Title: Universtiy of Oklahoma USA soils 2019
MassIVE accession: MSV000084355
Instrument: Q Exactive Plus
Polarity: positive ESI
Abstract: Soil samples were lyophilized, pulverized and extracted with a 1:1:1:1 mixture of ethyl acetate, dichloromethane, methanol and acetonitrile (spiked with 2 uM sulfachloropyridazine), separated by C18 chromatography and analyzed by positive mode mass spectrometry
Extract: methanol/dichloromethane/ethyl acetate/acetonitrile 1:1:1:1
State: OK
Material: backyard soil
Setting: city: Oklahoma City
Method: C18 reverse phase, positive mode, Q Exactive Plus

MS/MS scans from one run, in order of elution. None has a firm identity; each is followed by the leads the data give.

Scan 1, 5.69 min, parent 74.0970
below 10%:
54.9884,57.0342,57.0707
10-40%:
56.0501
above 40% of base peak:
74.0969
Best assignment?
Tentative composition C4H12N+.

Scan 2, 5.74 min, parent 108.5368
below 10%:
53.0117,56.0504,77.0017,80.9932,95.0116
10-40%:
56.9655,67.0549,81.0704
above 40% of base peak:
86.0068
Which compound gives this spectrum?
Not annotated.

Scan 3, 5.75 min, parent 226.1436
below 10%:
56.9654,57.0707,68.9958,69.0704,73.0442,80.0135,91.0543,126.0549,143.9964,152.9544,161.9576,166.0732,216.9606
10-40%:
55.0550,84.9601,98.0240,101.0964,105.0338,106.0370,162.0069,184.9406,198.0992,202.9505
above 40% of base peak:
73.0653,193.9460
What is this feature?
Tentative composition C12H20NO3+. Much of the strong signal is not assigned to this ion.

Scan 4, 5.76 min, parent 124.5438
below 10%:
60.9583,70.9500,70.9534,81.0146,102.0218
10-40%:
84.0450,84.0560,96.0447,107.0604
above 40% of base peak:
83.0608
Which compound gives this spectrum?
Unknown.

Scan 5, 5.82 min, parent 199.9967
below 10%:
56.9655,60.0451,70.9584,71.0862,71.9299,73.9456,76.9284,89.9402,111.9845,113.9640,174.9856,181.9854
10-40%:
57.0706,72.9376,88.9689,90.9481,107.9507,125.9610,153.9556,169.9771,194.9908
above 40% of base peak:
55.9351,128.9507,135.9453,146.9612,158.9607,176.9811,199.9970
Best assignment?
Reads as inorganic or metal-containing ion.

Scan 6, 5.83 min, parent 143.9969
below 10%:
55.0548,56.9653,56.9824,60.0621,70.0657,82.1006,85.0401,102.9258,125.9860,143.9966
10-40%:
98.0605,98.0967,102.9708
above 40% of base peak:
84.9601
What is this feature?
Not annotated.

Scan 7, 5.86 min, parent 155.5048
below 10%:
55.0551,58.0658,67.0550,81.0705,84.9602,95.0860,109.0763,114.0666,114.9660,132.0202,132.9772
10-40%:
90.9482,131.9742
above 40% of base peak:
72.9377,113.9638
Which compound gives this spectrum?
Reads as inorganic or metal-containing ion.

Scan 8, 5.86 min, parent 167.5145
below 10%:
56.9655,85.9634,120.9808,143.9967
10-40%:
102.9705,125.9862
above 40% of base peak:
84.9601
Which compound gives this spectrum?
Reads as inorganic or metal-containing ion.

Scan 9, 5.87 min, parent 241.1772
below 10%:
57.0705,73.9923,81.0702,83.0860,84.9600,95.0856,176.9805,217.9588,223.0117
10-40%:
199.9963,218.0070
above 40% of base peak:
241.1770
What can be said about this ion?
Fragments with one fitting formula: 57.0705 C4H9+.

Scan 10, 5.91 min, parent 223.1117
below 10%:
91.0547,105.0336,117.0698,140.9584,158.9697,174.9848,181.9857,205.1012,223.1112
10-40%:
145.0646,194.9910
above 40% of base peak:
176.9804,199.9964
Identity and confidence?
Tentative composition C16H15O+. Much of the strong signal is not assigned to this ion.

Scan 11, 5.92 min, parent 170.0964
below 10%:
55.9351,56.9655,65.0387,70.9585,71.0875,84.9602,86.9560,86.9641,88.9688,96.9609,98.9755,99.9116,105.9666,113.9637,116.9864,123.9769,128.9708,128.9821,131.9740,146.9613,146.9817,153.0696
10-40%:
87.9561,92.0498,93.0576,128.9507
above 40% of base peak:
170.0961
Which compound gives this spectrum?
Composition C12H12N+; not identified further. A better scan would help confirm this.

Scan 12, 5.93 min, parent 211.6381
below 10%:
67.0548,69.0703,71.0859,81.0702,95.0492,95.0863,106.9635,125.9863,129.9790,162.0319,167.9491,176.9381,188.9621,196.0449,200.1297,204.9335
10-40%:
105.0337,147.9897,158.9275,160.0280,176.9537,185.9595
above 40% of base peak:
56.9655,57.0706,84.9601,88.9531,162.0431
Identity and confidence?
No annotation.

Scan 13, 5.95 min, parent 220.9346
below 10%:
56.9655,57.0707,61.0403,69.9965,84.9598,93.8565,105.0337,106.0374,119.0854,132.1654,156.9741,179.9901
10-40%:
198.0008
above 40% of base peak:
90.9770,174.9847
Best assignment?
Reads as inorganic or metal-containing ion.

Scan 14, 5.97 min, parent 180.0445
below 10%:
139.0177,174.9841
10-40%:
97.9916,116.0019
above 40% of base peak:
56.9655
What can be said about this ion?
Probably not a sample metabolite as such: calcium adduct ion, CaC6H10N3O+.

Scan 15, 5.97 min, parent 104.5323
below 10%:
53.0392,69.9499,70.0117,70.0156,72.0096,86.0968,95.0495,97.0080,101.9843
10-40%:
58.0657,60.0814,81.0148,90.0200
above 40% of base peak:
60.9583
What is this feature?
Unknown.

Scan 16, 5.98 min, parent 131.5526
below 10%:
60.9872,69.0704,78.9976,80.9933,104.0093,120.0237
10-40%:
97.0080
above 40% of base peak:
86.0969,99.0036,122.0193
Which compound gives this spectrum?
No confident match or formula.

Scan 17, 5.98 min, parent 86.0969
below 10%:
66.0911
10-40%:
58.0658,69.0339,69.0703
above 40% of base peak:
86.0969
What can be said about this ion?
Ion C5H12N+, likely [M+H]+ of C5H11N; structure open.
Annotated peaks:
58.0658 = C3H8N+
69.0703 = C5H9+
86.0969 = C5H12N+ (precursor)
Candidates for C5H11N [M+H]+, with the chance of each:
Piperidine, C1CCNCC1: 0.41
3-methylbutan-1-imine, CC(C)CC=N: 0.10
2-methylbutan-1-imine, CCC(C)C=N: 0.04
something else: 0.45

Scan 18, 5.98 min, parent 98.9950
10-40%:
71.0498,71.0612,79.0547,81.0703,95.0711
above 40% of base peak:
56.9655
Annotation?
Reads as inorganic or metal-containing ion. A better scan would help confirm this.

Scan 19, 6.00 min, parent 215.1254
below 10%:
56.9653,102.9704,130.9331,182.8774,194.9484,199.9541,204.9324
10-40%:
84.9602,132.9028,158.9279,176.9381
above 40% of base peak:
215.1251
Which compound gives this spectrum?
Reads as inorganic or metal-containing ion.
